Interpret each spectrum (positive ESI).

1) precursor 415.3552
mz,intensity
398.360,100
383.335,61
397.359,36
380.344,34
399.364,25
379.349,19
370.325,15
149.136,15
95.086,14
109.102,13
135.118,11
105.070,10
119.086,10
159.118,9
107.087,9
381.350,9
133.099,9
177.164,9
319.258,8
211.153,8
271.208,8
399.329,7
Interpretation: Small ions: 109.102 C8H13+, 95.086 C7H11+. Observed at 14.4 min.

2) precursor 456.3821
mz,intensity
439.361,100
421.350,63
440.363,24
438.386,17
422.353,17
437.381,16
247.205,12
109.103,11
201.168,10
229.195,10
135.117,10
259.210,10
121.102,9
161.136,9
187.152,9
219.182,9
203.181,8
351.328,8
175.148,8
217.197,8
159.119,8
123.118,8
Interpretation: Ion C30H50NO2+, likely [M+NH4]+ of C30H46O2; structure open. This scan alone may not settle the call. (p = 0.84). Observed at 14.4 min.
Annotated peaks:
- 109.103 = C8H13+
- 203.181 = C15H23+
- 217.197 = C16H25+
- 229.195 = C17H25+
- 247.205 = C17H27O+
- 351.328 = C23H43O2+
- 421.350 = C30H45O+ (loss of H2O + NH3)
- 439.361 = C30H47O2+ (loss of NH3)

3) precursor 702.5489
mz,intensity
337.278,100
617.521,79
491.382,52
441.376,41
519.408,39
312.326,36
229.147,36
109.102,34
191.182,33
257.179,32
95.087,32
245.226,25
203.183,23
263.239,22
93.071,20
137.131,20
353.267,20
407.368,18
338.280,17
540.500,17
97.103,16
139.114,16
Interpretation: Ranked ion formulas (unconfirmed): C46H72NO4+ (score 0.14, explains 91%). Neutral losses: C6H10O5 to 540.500. Small ions: 109.102 C8H13+, 97.103 C7H13+, 95.087 C7H11+, 93.071 C7H9+. Observed at 14.4 min.

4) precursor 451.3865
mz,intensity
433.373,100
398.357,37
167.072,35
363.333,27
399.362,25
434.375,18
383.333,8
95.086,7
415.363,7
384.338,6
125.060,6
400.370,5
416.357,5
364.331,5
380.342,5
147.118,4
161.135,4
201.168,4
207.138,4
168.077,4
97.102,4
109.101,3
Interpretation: Neutral losses: H2O to 433.373. Small ions: 95.086 C7H11+. Observed at 14.5 min.

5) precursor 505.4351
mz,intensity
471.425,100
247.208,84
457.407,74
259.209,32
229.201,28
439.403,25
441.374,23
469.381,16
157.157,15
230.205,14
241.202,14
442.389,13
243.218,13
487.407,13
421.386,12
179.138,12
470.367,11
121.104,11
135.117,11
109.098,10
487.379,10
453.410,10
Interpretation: Composition C31H57N2O3+; not identified further. Another ion of the same compound would help confirm this. Observed at 14.5 min.

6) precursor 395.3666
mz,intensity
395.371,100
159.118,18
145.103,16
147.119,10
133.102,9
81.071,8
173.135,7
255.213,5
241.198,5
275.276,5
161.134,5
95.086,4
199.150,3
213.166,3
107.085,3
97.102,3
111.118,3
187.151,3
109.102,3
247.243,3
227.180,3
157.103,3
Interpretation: Tentative composition C29H47+. Likely class: Steroids and steroid derivatives. (p = 0.88). Observed at 14.5 min.
Annotated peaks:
- 81.071 = C6H9+
- 95.086 = C7H11+
- 97.102 = C7H13+
- 107.085 = C8H11+
- 109.102 = C8H13+
- 111.118 = C8H15+
- 227.180 = C17H23+
- 247.243 = C18H31+
- 255.213 = C19H27+
Ranked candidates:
- Ikshusterol, CCC(CCC(C)C1CCC2C3C(O)C=C4CC(O)CCC4(C)C3CCC12C)C(C)C as [M+H-2H2O]+: 0.19
- Stigmast-4-ene-3,6-diol, CCC(CCC(C)C1CCC2C3CC(O)C4=CC(O)CCC4(C)C3CCC12C)C(C)C as [M+H-2H2O]+: 0.04
- CCC(CCC(C)C1CCC2C3C=CC4=CC=CCC4(C)C3CCC12C)C(C)C as [M+H]+: 0.04
- other: 0.73

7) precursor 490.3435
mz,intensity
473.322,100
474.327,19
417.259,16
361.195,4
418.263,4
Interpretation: Ranked ion formulas (unconfirmed): C36H44N+ (score 0.13, explains 94%). Observed at 14.5 min.

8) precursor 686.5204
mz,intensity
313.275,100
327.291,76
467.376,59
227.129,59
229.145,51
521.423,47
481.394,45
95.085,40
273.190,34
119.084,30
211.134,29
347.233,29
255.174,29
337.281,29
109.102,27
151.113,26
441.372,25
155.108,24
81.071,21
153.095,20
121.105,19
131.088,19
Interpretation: Small ions: 155.108 C9H15O2+, 109.102 C8H13+, 81.071 C6H9+. Observed at 14.5 min.

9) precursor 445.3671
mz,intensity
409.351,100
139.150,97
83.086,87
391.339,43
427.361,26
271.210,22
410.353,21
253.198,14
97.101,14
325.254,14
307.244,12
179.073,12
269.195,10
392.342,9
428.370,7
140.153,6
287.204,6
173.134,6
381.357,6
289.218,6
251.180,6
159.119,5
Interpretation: Ion C29H49O3+, likely [M+H]+ of C29H48O3; structure open. Likely class: Steroids and steroid derivatives. (p = 0.89). Observed at 14.6 min.
Annotated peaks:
- 83.086 = C6H11+
- 97.101 = C7H13+
- 139.150 = C10H19+
- 173.134 = C13H17+
- 289.218 = C19H29O2+
- 391.339 = C29H43+ (loss of 3 H2O)
- 427.361 = C29H47O2+ (loss of H2O)

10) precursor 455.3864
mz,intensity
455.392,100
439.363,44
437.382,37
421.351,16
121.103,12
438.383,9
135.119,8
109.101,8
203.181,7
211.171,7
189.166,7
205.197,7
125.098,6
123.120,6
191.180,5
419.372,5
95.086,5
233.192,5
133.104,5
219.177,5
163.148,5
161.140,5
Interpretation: Composition C31H51O2+; not identified further. This scan alone may not settle the call. Observed at 14.6 min.

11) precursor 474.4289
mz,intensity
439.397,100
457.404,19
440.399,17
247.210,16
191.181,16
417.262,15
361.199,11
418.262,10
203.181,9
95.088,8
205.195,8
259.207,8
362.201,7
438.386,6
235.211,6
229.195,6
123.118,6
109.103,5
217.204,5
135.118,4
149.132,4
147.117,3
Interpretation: Ion C31H56NO2+, likely [M+NH4]+ of C31H52O2; structure open. This scan alone may not settle the call. (p = 0.87). Observed at 14.6 min.
Annotated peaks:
- 191.181 = C14H23+
- 203.181 = C15H23+
- 205.195 = C15H25+
- 229.195 = C17H25+
- 259.207 = C18H27O+
- 439.397 = C31H51O+ (loss of H2O + NH3)
- 457.404 = C31H53O2+ (loss of NH3)

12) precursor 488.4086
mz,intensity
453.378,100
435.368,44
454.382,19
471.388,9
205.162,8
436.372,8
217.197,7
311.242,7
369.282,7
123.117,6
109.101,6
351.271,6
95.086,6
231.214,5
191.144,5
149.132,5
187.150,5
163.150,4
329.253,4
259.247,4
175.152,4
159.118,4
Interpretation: Tentative composition C31H54NO3+. This scan alone may not settle the call. Observed at 14.6 min.

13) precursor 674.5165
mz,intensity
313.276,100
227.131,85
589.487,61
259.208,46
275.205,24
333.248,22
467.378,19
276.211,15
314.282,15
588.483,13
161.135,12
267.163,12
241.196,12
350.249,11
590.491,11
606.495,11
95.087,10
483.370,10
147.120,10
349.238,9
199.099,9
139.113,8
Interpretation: Tentative composition C37H72NO9+. Another ion of the same compound would help confirm this. (p = 0.60). Observed at 14.6 min.
Annotated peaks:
- 95.087 = C7H11+
- 139.113 = C9H15O+
- 241.196 = C18H25+
- 259.208 = C18H27O+
- 349.238 = C21H33O4+
- 467.378 = C28H51O5+
- 483.370 = C28H51O6+
- 588.483 = C33H66NO7+ (loss of C4H6O2)
- 606.495 = C33H68NO8+ (loss of C4H4O)

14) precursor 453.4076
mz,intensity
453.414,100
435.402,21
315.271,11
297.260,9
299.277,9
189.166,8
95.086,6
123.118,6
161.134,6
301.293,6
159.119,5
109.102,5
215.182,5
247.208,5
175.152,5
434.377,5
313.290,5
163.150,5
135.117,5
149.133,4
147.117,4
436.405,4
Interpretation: Small ions: 109.102 C8H13+, 95.086 C7H11+. Observed at 14.7 min.

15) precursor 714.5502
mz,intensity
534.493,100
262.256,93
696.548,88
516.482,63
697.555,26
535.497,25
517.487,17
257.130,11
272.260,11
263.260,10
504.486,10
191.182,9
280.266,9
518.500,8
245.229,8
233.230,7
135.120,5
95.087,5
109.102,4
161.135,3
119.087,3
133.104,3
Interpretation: Ion C40H76NO9+, likely [M+H]+ of C40H75NO9; structure open. Observed at 14.7 min.

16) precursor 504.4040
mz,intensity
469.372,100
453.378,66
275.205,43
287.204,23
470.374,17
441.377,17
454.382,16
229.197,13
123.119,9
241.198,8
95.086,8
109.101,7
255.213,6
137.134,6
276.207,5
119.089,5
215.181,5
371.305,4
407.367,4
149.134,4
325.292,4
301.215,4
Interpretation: Composition C31H54NO4+; not identified further. Observed at 14.8 min.

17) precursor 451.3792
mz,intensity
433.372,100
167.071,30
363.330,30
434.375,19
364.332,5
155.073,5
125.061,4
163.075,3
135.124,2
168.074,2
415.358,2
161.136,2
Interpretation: Ion C28H51O4+, likely [M+H]+ of C28H50O4; structure open. This scan alone may not settle the call. (p = 0.73). Observed at 14.8 min.
Annotated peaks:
- 125.061 = C7H9O2+
- 167.071 = C9H11O3+
- 433.372 = C28H49O3+ (loss of H2O)

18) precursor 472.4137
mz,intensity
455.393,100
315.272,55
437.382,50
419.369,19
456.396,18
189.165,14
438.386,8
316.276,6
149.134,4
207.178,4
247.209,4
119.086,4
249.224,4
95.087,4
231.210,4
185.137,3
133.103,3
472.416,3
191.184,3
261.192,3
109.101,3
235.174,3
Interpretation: Tentative composition C31H54NO2+. Observed at 14.8 min.

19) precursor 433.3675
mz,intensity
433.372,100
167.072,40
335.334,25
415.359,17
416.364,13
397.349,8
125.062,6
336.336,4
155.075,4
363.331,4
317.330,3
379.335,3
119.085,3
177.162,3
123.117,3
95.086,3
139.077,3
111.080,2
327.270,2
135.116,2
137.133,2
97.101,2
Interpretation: Tentative composition C28H49O3+. This scan alone may not settle the call. (p = 0.80). Observed at 14.8 min.
Annotated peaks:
- 95.086 = C7H11+
- 97.101 = C7H13+
- 111.080 = C7H11O+
- 119.085 = C9H11+
- 137.133 = C10H17+
- 167.072 = C9H11O3+
- 177.162 = C13H21+
- 379.335 = C28H43+ (loss of 3 H2O)
- 397.349 = C28H45O+ (loss of 2 H2O)
- 415.359 = C28H47O2+ (loss of H2O)
- 433.372 = C28H49O3+ precursor

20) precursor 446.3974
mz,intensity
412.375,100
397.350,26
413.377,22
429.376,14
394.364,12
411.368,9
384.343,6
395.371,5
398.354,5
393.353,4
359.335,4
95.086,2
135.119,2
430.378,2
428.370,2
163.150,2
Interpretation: Ion C29H52NO2+, likely [M+NH4]+ of C29H48O2; structure open. Some main peaks are unassigned, so the spectrum may be mixed. Observed at 14.8 min.

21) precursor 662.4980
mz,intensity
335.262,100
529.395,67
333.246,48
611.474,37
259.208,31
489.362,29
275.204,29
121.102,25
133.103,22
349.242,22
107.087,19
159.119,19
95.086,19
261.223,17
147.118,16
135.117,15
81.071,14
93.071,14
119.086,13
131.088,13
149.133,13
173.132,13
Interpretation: Tentative composition C39H68NO7+. (p = 0.53). Observed at 14.8 min.
Annotated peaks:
- 81.071 = C6H9+
- 93.071 = C7H9+
- 95.086 = C7H11+
- 119.086 = C9H11+
- 173.132 = C13H17+
- 259.208 = C18H27O+
- 261.223 = C18H29O+
- 489.362 = C30H49O5+

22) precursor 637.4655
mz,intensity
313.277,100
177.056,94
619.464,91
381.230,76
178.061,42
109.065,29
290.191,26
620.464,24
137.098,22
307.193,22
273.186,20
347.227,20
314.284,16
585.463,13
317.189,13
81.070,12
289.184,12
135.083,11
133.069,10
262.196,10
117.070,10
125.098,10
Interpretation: Tentative composition C37H65O8+. (p = 0.77). Observed at 14.9 min.
Annotated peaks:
- 81.070 = C6H9+
- 109.065 = C7H9O+
- 117.070 = C9H9+
- 125.098 = C8H13O+
- 177.056 = C10H9O3+
- 273.186 = C18H25O2+
- 307.193 = C18H27O4+
- 317.189 = C23H25O+
- 381.230 = C21H33O6+

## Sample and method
Source given for the study: eudicotyledons
MS platform: Maxis II q-TOF
Preparation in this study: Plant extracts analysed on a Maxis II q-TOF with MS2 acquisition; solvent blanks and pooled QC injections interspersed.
Dataset: Various plant parts
MassIVE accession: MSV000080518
